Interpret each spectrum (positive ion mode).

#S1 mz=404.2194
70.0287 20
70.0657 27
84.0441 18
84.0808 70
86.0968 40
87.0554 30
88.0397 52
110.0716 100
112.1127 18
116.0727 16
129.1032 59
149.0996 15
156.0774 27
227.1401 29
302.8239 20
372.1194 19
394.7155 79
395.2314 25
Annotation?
By mass alone: 112.1127 C7H14N+, 110.0716 C5H8N3+, 88.0397 C3H6NO2+, 87.0554 C3H7N2O+, 86.0968 C5H12N+, 84.0808 C5H10N+, 84.0441 C4H6NO+, 70.0657 C4H8N+, 70.0287 C3H4NO+. Possible markers: 110.0716 (histidine immonium), 86.0968 (leucine or isoleucine immonium), 84.0808 (lysine or pipecolate immonium). No confident formula. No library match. RT = 6.0 min Collision energy 32.

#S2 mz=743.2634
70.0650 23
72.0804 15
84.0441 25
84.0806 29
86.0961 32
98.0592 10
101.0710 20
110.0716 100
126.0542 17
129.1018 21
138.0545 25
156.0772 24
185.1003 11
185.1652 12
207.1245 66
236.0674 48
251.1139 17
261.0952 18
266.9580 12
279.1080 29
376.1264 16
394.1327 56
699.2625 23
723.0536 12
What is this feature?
By mass alone: 156.0772 C6H10N3O2+, 110.0716 C5H8N3+, 101.0710 C4H9N2O+, 86.0961 C5H12N+, 84.0806 C5H10N+, 84.0441 C4H6NO+, 72.0804 C4H10N+, 70.0650 C4H8N+. Possible markers: 110.0716 (histidine immonium), 86.0961 (leucine or isoleucine immonium), 84.0806 (lysine or pipecolate immonium). No confident formula. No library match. RT = 5.9 min Collision energy 32.

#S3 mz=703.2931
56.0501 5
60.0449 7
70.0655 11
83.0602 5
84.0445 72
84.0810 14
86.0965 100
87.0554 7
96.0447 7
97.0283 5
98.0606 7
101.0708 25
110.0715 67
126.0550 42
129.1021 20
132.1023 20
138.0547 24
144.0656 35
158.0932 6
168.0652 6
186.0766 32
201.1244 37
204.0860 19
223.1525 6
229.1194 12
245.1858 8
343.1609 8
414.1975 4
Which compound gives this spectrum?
By mass alone: 144.0656 C6H10NO3+, 138.0547 C7H8NO2+, 132.1023 C6H14NO2+, 129.1021 C6H13N2O+, 126.0550 C6H8NO2+, 110.0715 C5H8N3+, 101.0708 C4H9N2O+, 98.0606 C5H8NO+, 96.0447 C5H6NO+, 87.0554 C3H7N2O+, 86.0965 C5H12N+, 84.0810 C5H10N+, 84.0445 C4H6NO+, 83.0602 C4H7N2+, 70.0655 C4H8N+, 60.0449 C2H6NO+, 56.0501 C3H6N+. Possible markers: 110.0715 (histidine immonium), 86.0965 (leucine or isoleucine immonium), 84.0445 (glutamate or glutamine fragment). No confident formula. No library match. RT = 6.1 min Collision energy 32.

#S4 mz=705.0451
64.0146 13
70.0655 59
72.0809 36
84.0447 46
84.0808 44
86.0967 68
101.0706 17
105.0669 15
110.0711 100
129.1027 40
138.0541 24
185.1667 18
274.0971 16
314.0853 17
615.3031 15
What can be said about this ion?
By mass alone: 129.1027 C6H13N2O+, 110.0711 C5H8N3+, 101.0706 C4H9N2O+, 86.0967 C5H12N+, 84.0808 C5H10N+, 84.0447 C4H6NO+, 72.0809 C4H10N+, 70.0655 C4H8N+. Possible markers: 110.0711 (histidine immonium), 86.0967 (leucine or isoleucine immonium), 84.0808 (lysine or pipecolate immonium). No confident formula. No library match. RT = 5.8 min Collision energy 32.

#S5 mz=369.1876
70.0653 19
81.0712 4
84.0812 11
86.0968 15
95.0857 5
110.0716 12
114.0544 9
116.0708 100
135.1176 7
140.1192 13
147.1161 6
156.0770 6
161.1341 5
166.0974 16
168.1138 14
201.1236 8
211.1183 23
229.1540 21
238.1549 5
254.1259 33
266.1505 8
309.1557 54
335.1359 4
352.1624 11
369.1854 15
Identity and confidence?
Precursor loses NH3 to 352.1624. By mass alone: 166.0974 C8H12N3O+, 156.0770 C6H10N3O2+, 116.0708 C5H10NO2+, 110.0716 C5H8N3+, 86.0968 C5H12N+, 84.0812 C5H10N+, 70.0653 C4H8N+. Possible markers: 86.0968 (leucine or isoleucine immonium), 70.0653 (proline immonium). Formula candidates: C15H25N6O5+ (score 0.47, explains 87%); C14H29N2O9+ (score 0.34, explains 63%). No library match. RT = 6.1 min Collision energy 32.

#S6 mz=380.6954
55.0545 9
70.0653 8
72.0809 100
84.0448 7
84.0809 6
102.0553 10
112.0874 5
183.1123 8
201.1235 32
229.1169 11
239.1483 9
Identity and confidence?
By mass alone: 102.0553 C4H8NO2+, 84.0809 C5H10N+, 84.0448 C4H6NO+, 72.0809 C4H10N+, 70.0653 C4H8N+, 55.0545 C4H7+. No confident formula. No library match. RT = 6.0 min Collision energy 32.

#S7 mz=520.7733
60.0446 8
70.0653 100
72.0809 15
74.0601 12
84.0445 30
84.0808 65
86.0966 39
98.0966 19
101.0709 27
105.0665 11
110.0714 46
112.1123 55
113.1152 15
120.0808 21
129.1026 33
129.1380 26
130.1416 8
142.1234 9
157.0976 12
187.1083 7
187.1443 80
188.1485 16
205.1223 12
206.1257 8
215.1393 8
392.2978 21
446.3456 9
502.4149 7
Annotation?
By mass alone: 157.0976 C7H13N2O2+, 129.1026 C6H13N2O+, 120.0808 C8H10N+, 112.1123 C7H14N+, 110.0714 C5H8N3+, 105.0665 C3H9N2O2+, 101.0709 C4H9N2O+, 98.0966 C6H12N+, 86.0966 C5H12N+, 84.0808 C5H10N+, 84.0445 C4H6NO+, 74.0601 C3H8NO+, 72.0809 C4H10N+, 70.0653 C4H8N+, 60.0446 C2H6NO+. Possible markers: 120.0808 (phenylalanine immonium), 110.0714 (histidine immonium), 86.0966 (leucine or isoleucine immonium). No confident formula. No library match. The spectrum may be mixed. RT = 6.2 min Collision energy 32.

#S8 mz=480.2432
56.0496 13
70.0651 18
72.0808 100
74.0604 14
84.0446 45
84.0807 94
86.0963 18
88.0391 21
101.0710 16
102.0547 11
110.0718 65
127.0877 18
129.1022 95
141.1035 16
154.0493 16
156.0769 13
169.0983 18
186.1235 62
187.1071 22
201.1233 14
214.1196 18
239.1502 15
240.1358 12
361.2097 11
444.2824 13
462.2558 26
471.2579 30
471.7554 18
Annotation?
By mass alone: 156.0769 C6H10N3O2+, 129.1022 C6H13N2O+, 102.0547 C4H8NO2+, 101.0710 C4H9N2O+, 88.0391 C3H6NO2+, 86.0963 C5H12N+, 84.0807 C5H10N+, 84.0446 C4H6NO+, 74.0604 C3H8NO+, 72.0808 C4H10N+, 70.0651 C4H8N+, 56.0496 C3H6N+. Possible markers: 86.0963 (leucine or isoleucine immonium), 84.0807 (lysine or pipecolate immonium), 84.0446 (glutamate or glutamine fragment). No confident formula. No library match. The spectrum may be mixed. RT = 6.0 min Collision energy 32.

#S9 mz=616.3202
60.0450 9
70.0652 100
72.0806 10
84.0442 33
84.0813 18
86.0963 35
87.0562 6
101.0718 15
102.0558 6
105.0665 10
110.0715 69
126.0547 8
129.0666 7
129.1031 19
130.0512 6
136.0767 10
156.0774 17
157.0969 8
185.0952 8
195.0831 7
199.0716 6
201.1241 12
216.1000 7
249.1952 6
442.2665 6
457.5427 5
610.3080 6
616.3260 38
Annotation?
By mass alone: 157.0969 C7H13N2O2+, 126.0547 C6H8NO2+, 110.0715 C5H8N3+, 105.0665 C3H9N2O2+, 86.0963 C5H12N+, 84.0813 C5H10N+, 84.0442 C4H6NO+, 72.0806 C4H10N+, 70.0652 C4H8N+, 60.0450 C2H6NO+. Possible markers: 110.0715 (histidine immonium), 86.0963 (leucine or isoleucine immonium), 84.0813 (lysine or pipecolate immonium). No confident formula. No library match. RT = 5.9 min Collision energy 32.

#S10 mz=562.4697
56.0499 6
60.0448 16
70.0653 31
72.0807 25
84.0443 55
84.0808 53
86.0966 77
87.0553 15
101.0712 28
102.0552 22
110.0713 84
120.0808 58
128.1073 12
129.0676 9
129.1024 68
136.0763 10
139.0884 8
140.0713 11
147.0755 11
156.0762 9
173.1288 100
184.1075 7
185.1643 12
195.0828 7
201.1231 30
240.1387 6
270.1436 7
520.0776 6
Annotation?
By mass alone: 173.1288 C8H17N2O2+, 136.0763 C8H10NO+, 129.1024 C6H13N2O+, 128.1073 C7H14NO+, 120.0808 C8H10N+, 110.0713 C5H8N3+, 102.0552 C4H8NO2+, 101.0712 C4H9N2O+, 87.0553 C3H7N2O+, 86.0966 C5H12N+, 84.0808 C5H10N+, 84.0443 C4H6NO+, 72.0807 C4H10N+, 70.0653 C4H8N+, 60.0448 C2H6NO+, 56.0499 C3H6N+. Possible markers: 120.0808 (phenylalanine immonium), 110.0713 (histidine immonium), 86.0966 (leucine or isoleucine immonium). No confident formula. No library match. The spectrum may be mixed. RT = 6.2 min Collision energy 32.

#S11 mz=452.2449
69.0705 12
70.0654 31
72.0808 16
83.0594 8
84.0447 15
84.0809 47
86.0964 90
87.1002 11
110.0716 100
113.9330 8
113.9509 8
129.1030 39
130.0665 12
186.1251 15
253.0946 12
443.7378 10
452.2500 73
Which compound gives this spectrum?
By mass alone: 110.0716 C5H8N3+, 86.0964 C5H12N+, 84.0809 C5H10N+, 84.0447 C4H6NO+, 72.0808 C4H10N+, 70.0654 C4H8N+, 69.0705 C5H9+. Possible markers: 110.0716 (histidine immonium), 86.0964 (leucine or isoleucine immonium), 84.0809 (lysine or pipecolate immonium). No confident formula. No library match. RT = 6.3 min Collision energy 32.

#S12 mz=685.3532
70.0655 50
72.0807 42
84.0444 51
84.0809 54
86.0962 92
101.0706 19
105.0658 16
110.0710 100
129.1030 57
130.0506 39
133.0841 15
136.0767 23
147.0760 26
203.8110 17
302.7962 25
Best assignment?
By mass alone: 147.0760 C5H11N2O3+, 130.0506 C5H8NO3+, 110.0710 C5H8N3+, 105.0658 C3H9N2O2+, 101.0706 C4H9N2O+, 86.0962 C5H12N+, 84.0809 C5H10N+, 84.0444 C4H6NO+, 72.0807 C4H10N+, 70.0655 C4H8N+. Possible markers: 110.0710 (histidine immonium), 86.0962 (leucine or isoleucine immonium), 84.0809 (lysine or pipecolate immonium). No confident formula. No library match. RT = 5.9 min Collision energy 32.

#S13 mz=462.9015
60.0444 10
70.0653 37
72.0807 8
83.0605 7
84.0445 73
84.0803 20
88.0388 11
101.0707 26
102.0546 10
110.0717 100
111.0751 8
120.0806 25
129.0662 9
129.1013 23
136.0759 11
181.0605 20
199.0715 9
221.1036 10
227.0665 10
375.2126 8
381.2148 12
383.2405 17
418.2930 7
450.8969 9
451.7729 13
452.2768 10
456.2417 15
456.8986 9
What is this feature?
By mass alone: 136.0759 C8H10NO+, 129.0662 C5H9N2O2+, 120.0806 C8H10N+, 110.0717 C5H8N3+, 102.0546 C4H8NO2+, 101.0707 C4H9N2O+, 88.0388 C3H6NO2+, 84.0803 C5H10N+, 84.0445 C4H6NO+, 83.0605 C4H7N2+, 72.0807 C4H10N+, 70.0653 C4H8N+, 60.0444 C2H6NO+. Possible markers: 120.0806 (phenylalanine immonium), 110.0717 (histidine immonium), 84.0803 (lysine or pipecolate immonium). No confident formula. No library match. The spectrum may be mixed. RT = 6.1 min Collision energy 32.

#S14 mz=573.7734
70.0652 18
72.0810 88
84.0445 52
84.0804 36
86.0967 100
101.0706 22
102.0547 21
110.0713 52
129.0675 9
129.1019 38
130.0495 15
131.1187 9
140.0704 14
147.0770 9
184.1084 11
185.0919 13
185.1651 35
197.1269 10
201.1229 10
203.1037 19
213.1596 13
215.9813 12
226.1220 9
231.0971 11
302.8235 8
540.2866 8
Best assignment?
By mass alone: 147.0770 C5H11N2O3+, 140.0704 C7H10NO2+, 130.0495 C5H8NO3+, 110.0713 C5H8N3+, 102.0547 C4H8NO2+, 101.0706 C4H9N2O+, 86.0967 C5H12N+, 84.0804 C5H10N+, 84.0445 C4H6NO+, 72.0810 C4H10N+, 70.0652 C4H8N+. Possible markers: 110.0713 (histidine immonium), 86.0967 (leucine or isoleucine immonium), 84.0804 (lysine or pipecolate immonium). No confident formula. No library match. The spectrum may be mixed. RT = 5.8 min Collision energy 32.

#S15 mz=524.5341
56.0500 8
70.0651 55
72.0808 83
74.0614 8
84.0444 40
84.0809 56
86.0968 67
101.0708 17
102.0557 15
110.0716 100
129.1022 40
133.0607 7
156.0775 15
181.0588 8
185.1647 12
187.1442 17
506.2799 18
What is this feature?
By mass alone: 129.1022 C6H13N2O+, 110.0716 C5H8N3+, 101.0708 C4H9N2O+, 86.0968 C5H12N+, 84.0809 C5H10N+, 84.0444 C4H6NO+, 72.0808 C4H10N+, 70.0651 C4H8N+, 56.0500 C3H6N+. Possible markers: 110.0716 (histidine immonium), 86.0968 (leucine or isoleucine immonium), 84.0809 (lysine or pipecolate immonium). No confident formula. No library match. RT = 5.8 min Collision energy 32.

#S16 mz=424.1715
70.0651 9 C4H8N+
72.0809 86 C4H10N+
73.0843 10
81.0698 8 C6H9+
84.0444 15 C4H6NO+
102.0552 9 C4H8NO2+
110.0716 13 C5H8N3+
120.0808 76 C8H10N+
127.0869 12 C6H11N2O+
130.0509 15 C5H8NO3+
142.0873 19 C7H12NO2+
166.0866 88 C9H12NO2+
171.1479 10
183.1149 9
186.0920 18 C12H12NO+
187.1077 100 C8H15N2O3+
188.1113 33
201.1242 13 C9H17N2O3+
215.1029 19 C9H15N2O4+
229.1190 7 C10H17N2O4+
232.0956 12
236.1645 18 C14H22NO2+
278.1035 7 C14H16NO5+
295.1289 45 C14H19N2O5+
316.6812 7
403.2280 11
404.2345 14
406.2982 8
Annotation?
C19H26N3O8+; most likely C19H25N3O8 as [M+H]+. No structure assigned. Likely class: Carboxylic acids and derivatives. The spectrum may be mixed. RT = 6.1 min Collision energy 32.
Possible structures for C19H25N3O8 [M+H]+ (probability): NC(CCC(=O)O)C(=O)NC(CCC(=O)NC(Cc1ccccc1)C(=O)O)C(=O)O: 0.12 | Glu-Glu-Phe, NC(CCC(=O)O)C(=O)NC(CCC(=O)O)C(=O)NC(Cc1ccccc1)C(=O)O: 0.09 | NC(CCC(=O)NC(CCC(=O)O)C(=O)NC(Cc1ccccc1)C(=O)O)C(=O)O (in silico): 0.08 | Phe-Glu-Glu, NC(Cc1ccccc1)C(=O)NC(CCC(=O)O)C(=O)NC(CCC(=O)O)C(=O)O: 0.03 | none of these: 0.68

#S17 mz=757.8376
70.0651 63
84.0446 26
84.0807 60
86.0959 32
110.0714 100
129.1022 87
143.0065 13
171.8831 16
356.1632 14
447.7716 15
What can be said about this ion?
By mass alone: 129.1022 C6H13N2O+, 110.0714 C5H8N3+, 86.0959 C5H12N+, 84.0807 C5H10N+, 84.0446 C4H6NO+, 70.0651 C4H8N+. Possible markers: 110.0714 (histidine immonium), 86.0959 (leucine or isoleucine immonium), 84.0807 (lysine or pipecolate immonium). No confident formula. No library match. RT = 5.9 min Collision energy 32.

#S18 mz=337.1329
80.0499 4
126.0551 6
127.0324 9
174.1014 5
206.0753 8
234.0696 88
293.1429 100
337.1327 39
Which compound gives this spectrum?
Precursor loses CO2 to 293.1429. Formula candidates: C15H21N4O3S+ (score 0.74, explains 79%). Top candidate: [M+H]+ of C15H20N4O3S. Under C15H21N4O3S+: fragment formulas: 293.1429 C14H21N4OS+, 234.0696 C11H12N3OS+, 206.0753 C10H12N3S+, 127.0324 C5H7N2S+, 126.0551 C6H8NO2+, 80.0499 C5H6N+. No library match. RT = 5.9 min Collision energy 32.

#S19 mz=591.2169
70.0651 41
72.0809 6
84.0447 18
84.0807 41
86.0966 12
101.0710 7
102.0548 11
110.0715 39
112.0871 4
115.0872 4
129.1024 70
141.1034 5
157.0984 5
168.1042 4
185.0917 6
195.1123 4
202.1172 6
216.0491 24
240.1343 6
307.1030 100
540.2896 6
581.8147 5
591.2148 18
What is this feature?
By mass alone: 129.1024 C6H13N2O+, 110.0715 C5H8N3+, 102.0548 C4H8NO2+, 101.0710 C4H9N2O+, 86.0966 C5H12N+, 84.0807 C5H10N+, 84.0447 C4H6NO+, 72.0809 C4H10N+, 70.0651 C4H8N+. Possible markers: 110.0715 (histidine immonium), 84.0807 (lysine or pipecolate immonium), 84.0447 (glutamate or glutamine fragment). No confident formula. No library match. RT = 5.9 min Collision energy 32.

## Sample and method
Organism: Homo sapiens
Mass spectrometer: Thermo Q Exactive HF-X Orbitrap
Study design: Pilot study testing the feasibility of untargeted metabolomics on human seminal plasma from a cohort on environmental effects on sperm and development. Samples are grouped by semen quality and live birth outcome, alongside NIST plasma reference material and pooled QC samples.
Sample: clinical group: normal semen quality; material: seminal plasma; birth outcome: Live birth; seminal quality: NSQ
Study: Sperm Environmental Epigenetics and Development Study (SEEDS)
